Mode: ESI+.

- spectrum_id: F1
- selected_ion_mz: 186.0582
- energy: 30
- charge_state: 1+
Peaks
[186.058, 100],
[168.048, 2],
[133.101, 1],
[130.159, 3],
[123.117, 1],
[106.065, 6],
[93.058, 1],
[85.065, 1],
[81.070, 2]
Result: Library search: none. No formula scored well. Neutral losses: H2O to 168.048. By mass alone: 106.065 C7H8N+, 85.065 C5H9O+, 81.070 C6H9+. Retention time: 28 s.

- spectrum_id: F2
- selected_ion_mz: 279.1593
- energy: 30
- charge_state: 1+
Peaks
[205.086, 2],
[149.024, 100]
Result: Tentatively Dibutyl phthalate, CCCCOC(=O)c1ccccc1C(=O)OCCCC or a related isomer (C16H22O4, [M+H]+). Class: Benzene and substituted derivatives. (p = 0.52). Retention time: 29 s.
Structure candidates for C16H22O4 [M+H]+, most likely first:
  0.47 Dibutyl phthalate, CCCCOC(=O)c1ccccc1C(=O)OCCCC
  0.06 Diisobutyl phthalate, CC(C)COC(=O)c1ccccc1C(=O)OCC(C)C
  0.05 Octyl hydrogen phthalate, CCCCCCCCOC(=O)c1ccccc1C(=O)O
  0.42 none of these
Peak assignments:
  149.024 C8H5O3+

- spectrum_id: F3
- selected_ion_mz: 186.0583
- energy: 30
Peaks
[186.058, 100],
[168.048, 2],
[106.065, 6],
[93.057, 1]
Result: Best ion formula, uncertain: C8H12NO2S+. This spectrum alone may not be enough to confirm it. (p = 0.75). Retention time: 31 s.
Peak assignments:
  186.058 C8H12NO2S+ (precursor)
  168.048 C8H10NOS+ (H2O lost)
  106.065 C7H8N+ (CH4O2S lost)
  93.057 C6H7N+•

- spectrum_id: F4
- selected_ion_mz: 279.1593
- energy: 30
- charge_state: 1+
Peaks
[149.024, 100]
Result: Tentatively Dibutyl phthalate, CCCCOC(=O)c1ccccc1C(=O)OCCCC or a related isomer (C16H22O4, [M+H]+). Class: Benzene and substituted derivatives. (p = 0.52). Retention time: 32 s.
Structure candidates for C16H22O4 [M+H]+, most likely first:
  0.48 Dibutyl phthalate, CCCCOC(=O)c1ccccc1C(=O)OCCCC
  0.06 Diisobutyl phthalate, CC(C)COC(=O)c1ccccc1C(=O)OCC(C)C
  0.06 Octyl hydrogen phthalate, CCCCCCCCOC(=O)c1ccccc1C(=O)O
  0.03 Butyl isobutyl phthalate, CCCCOC(=O)c1ccccc1C(=O)OCC(C)C
  0.37 none of these
Peak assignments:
  149.024 C8H5O3+

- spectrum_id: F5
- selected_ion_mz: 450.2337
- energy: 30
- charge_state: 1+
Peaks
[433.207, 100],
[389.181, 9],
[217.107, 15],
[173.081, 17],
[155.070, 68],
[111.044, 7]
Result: Likely 1,4,7,14,17,20-hexaoxacyclohexacosane-8,13,21,26-tetrone, O=C1CCCCC(=O)OCCOCCOC(=O)CCCCC(=O)OCCOCCO1 (C20H32O10, [M+NH4]+). Class: Carboxylic acids and derivatives. (p = 0.74). Retention time: 32 s.
Structure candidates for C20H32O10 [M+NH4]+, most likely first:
  0.74 1,4,7,14,17,20-hexaoxacyclohexacosane-8,13,21,26-tetrone, O=C1CCCCC(=O)OCCOCCOC(=O)CCCCC(=O)OCCOCCO1
  0.26 none of these
Peak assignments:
  433.207 C20H33O10+ (NH3 lost)
  389.181 C18H29O9+ (C2H7NO lost)
  217.107 C10H17O5+
  173.081 C8H13O4+
  155.070 C8H11O3+
  111.044 C6H7O2+

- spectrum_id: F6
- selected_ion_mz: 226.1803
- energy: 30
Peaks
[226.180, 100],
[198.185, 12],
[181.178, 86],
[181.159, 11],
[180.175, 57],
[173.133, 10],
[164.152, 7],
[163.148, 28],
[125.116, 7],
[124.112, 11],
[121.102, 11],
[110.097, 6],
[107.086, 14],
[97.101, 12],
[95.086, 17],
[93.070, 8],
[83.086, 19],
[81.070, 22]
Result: The ion is C13H24NO2+. (p = 1.00). Retention time: 33 s.
Structure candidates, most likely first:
  0.09 13-amino-13-oxotridecanoic acid, NC(=O)CCCCCCCCCCCC(=O)O as [M+H-H2O]+ (in silico)
  0.03 azacyclotetradecane-2,14-dione, O=C1CCCCCCCCCCCC(=O)N1 as [M+H]+
  0.03 12-(methylamino)-12-oxododecanoic acid, CNC(=O)CCCCCCCCCCC(=O)O as [M+H-H2O]+
  0.85 none of these
Peak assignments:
  226.180 C13H24NO2+ (precursor)
  198.185 C12H24NO+ (CO lost)
  181.159 C12H21O+ (CH3NO lost)
  180.175 C12H22N+ (CH2O2 lost)
  173.133 C13H17+ (2 H2O + NH3 lost)
  163.148 C12H19+ (CH5NO2 lost)
  124.112 C8H14N+
  121.102 C9H13+
  110.097 C7H12N+
  107.086 C8H11+
  97.101 C7H13+
  95.086 C7H11+
  93.070 C7H9+
  83.086 C6H11+
  81.070 C6H9+

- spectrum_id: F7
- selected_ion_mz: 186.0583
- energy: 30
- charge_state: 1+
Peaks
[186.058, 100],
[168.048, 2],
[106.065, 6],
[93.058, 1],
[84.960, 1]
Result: Best ion formula, uncertain: C8H12NO2S+. This spectrum alone may not be enough to confirm it. (p = 0.69). Retention time: 34 s.
Peak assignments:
  186.058 C8H12NO2S+ (precursor)
  168.048 C8H10NOS+ (H2O lost)
  106.065 C7H8N+ (CH4O2S lost)
  93.058 C6H7N+•

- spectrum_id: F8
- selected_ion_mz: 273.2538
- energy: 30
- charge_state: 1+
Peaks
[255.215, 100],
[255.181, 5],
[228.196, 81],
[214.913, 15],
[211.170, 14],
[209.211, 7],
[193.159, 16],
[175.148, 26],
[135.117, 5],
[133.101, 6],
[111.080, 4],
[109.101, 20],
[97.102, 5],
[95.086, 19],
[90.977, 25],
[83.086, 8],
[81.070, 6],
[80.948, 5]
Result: Best ion formula, uncertain: C15H33N2O2+. Another ion of the same compound would help confirm this. Some main peaks are unassigned, so the spectrum may be mixed. Retention time: 35 s.

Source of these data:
Sample origin: Arabidopsis thaliana
Instrument: Thermo Q Exactive HF hybrid Orbitrap
Method: lipidomics, CSH C18, positive mode
Material: plant tissue
Data set: Arabidopsis Nit1 knockout metabolomics
Accession: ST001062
